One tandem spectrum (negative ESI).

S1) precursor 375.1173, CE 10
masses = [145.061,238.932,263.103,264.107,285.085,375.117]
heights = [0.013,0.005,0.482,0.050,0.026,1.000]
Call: Tentative formulas, best first: C16H18F3N2O5- (94% of fragment height).

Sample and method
Study organism: Homo sapiens
Study: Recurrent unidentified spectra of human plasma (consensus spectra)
